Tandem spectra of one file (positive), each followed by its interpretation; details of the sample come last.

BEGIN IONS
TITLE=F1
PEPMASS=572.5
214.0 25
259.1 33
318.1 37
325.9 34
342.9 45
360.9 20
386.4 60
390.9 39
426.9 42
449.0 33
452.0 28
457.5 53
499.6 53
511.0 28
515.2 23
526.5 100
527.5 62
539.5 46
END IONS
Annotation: Reads as inorganic or metal-containing ion. (p = 0.65). RT 36 s.

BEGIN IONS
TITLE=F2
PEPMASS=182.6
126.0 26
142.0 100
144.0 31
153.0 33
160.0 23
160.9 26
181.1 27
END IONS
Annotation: Reads as inorganic or metal-containing ion. (p = 0.65). RT 40 s.

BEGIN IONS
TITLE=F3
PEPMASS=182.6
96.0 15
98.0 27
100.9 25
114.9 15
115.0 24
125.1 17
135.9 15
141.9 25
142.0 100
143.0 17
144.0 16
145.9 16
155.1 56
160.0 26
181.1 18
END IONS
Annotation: Reads as inorganic or metal-containing ion. (p = 0.65). RT 96 s.

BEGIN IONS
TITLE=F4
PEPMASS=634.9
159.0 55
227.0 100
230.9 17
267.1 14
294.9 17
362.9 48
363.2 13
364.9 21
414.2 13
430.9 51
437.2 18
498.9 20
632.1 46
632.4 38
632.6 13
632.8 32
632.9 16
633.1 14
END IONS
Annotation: Reads as inorganic or metal-containing ion. (p = 0.65). RT 607 s.

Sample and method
Sample origin: Homo sapiens
Acquired on: maXis
Clinical group: healthy
Method: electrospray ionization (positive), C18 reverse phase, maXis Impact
Extract: ethanol-water (1:1)
Material: skin swab
Project: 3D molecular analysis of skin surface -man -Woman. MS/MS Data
